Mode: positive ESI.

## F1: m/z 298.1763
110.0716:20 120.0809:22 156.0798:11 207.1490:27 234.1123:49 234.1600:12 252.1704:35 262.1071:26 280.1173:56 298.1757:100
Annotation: Best ion formula, uncertain: C14H24N3O4+. Another ion of the same compound would help confirm this. Confidence 0.51. Retention 0.7 min.
Assigned peaks: 110.0716 = C5H8N3+; 120.0809 = C8H10N+; 207.1490 = C12H19N2O+; 234.1123 = C13H16NO3+; 234.1600 = C13H20N3O+; 252.1704 = C13H22N3O2+; 298.1757 = precursor

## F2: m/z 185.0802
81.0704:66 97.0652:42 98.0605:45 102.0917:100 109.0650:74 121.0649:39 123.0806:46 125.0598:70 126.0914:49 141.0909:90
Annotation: Ion C9H13O4+, likely [M+H]+ of C9H12O4; structure open. Confidence 0.80. Retention 0.7 min.
Ranked candidates for C9H12O4 [M+H]+: Vanylglycol, COc1cc(C(O)CO)ccc1O, p=16%; something else, p=84%
Assigned peaks: 81.0704 = C6H9+; 97.0652 = C6H9O+; 109.0650 = C7H9O+; 121.0649 = C8H9O+; 125.0598 = C7H9O2+; 141.0909 = C8H13O2+

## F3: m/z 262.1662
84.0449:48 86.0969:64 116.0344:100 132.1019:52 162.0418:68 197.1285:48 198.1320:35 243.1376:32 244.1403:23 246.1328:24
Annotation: Ion C12H24NO5+, likely [M+H]+ of C12H23NO5; structure open. A better scan would help confirm this. Confidence 0.82. Retention 0.7 min.
Assigned peaks: 84.0449 = C4H6NO+; 86.0969 = C5H12N+; 116.0344 = C4H6NO3+; 132.1019 = C6H14NO2+; 246.1328 = C11H20NO5+

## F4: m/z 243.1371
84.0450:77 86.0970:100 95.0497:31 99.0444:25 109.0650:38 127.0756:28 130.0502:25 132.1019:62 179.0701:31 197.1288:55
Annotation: Small ions: 127.0756 C7H11O2+, 109.0650 C7H9O+, 99.0444 C5H7O2+, 95.0497 C6H7O+, 86.0970 C5H12N+. Possible markers: 86.0970 (leucine or isoleucine immonium). Retention 0.7 min.

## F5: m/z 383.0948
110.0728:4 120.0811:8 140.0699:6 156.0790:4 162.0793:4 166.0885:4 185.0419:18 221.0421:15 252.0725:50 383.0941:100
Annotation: Precursor loses C6H10O5 to 221.0421. Small ions: 120.0811 C8H10N+. Possible markers: 120.0811 (phenylalanine immonium). Retention 0.7 min.

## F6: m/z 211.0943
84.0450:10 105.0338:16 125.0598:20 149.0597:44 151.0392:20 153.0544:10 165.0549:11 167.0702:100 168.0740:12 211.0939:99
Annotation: Best ion formula, uncertain: C9H16NaO4+. A better scan would help confirm this. Retention 0.8 min.

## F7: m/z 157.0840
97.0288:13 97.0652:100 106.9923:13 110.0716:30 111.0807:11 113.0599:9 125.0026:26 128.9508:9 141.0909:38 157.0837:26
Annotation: Best ion formula, uncertain: C6H14NaO3+. The call may need more than this one scan. Retention 0.8 min.

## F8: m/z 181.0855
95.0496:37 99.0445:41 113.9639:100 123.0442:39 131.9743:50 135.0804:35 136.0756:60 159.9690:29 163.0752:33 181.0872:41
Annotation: Best ion formula, uncertain: C10H13O3+. Confidence 0.67. Retention 0.8 min.
Assigned peaks: 95.0496 = C6H7O+; 99.0445 = C5H7O2+; 123.0442 = C7H7O2+; 135.0804 = C9H11O+; 163.0752 = C10H11O2+; 181.0872 = precursor

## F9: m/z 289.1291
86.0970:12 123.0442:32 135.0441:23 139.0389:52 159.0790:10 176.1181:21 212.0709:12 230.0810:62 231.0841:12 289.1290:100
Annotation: Ion C14H17N4O3+, likely [M+H]+ of C14H16N4O3; structure open. Confidence 0.75. Retention 0.8 min.
Assigned peaks: 86.0970 = C5H12N+; 123.0442 = C7H7O2+; 135.0441 = C8H7O2+; 139.0389 = C7H7O3+; 159.0790 = C9H9N3+•; 176.1181 = C10H14N3+; 212.0709 = C13H10NO2+; 230.0810 = C13H12NO3+; 289.1290 = precursor

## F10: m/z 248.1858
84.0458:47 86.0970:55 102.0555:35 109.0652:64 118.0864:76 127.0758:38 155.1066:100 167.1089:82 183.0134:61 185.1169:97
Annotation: Best ion formula, uncertain: C12H26NO4+. Retention 0.8 min.

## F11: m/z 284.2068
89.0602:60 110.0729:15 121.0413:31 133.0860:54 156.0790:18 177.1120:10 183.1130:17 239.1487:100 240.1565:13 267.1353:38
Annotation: Ion C12H30NO6+, likely [M+NH4]+ of C12H26O6; structure open. A better scan would help confirm this. Confidence 0.86. Retention 0.8 min.
Ranked candidates for C12H26O6 [M+NH4]+: 3,6,9,12,15-Pentaoxaheptadecan-1-ol, CCOCCOCCOCCOCCOCCO, p=49%; something else, p=51%
Assigned peaks: 89.0602 = C4H9O2+; 133.0860 = C6H13O3+; 239.1487 = C10H23O6+

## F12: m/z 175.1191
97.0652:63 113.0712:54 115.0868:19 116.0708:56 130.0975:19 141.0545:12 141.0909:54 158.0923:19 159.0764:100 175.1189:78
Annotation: Ion C6H15N4O2+, likely [M+H]+ of C6H14N4O2; structure open. Retention 0.8 min.

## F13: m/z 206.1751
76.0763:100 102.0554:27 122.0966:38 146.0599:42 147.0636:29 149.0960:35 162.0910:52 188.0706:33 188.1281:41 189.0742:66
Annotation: Best ion formula, uncertain: C10H24NO3+. A better scan would help confirm this. Some main peaks are unassigned, so the spectrum may be mixed. Retention 0.9 min.

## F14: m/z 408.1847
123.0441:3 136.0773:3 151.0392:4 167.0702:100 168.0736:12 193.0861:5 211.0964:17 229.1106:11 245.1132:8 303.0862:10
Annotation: [M+NH4]+ of C17H26O10; a weak lead is COc1cc(CC(O)CO)cc(OC)c1OC1OC(CO)C(O)C(O)C1O or something close to it. Confidence 0.52. Retention 0.9 min.
Ranked candidates for C17H26O10 [M+NH4]+: COc1cc(CC(O)CO)cc(OC)c1OC1OC(CO)C(O)C(O)C1O, p=52%; Todatriol glucoside, COc1cc(CC(O)COC2OC(CO)C(O)C(O)C2O)cc(O)c1OC, p=10%; COc1cc(CC(O)COC2OC(CO)C(O)C(O)C2O)cc(OC)c1O, p=6%; something else, p=32%
Assigned peaks: 151.0392 = C8H7O3+; 167.0702 = C9H11O3+; 193.0861 = C11H13O3+; 211.0964 = C11H15O4+; 229.1106 = C14H15NO2+•

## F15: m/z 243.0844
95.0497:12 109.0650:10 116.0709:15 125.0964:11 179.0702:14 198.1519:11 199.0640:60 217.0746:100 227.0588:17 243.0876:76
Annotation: Not annotated. Retention 0.9 min.

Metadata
Listed for the study as a whole: Homo sapiens, environmental samples
MS platform: Orbitrap (Q-Exactive)
Study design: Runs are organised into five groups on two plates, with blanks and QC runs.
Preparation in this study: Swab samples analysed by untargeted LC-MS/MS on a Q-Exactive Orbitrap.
This injection: material: swab
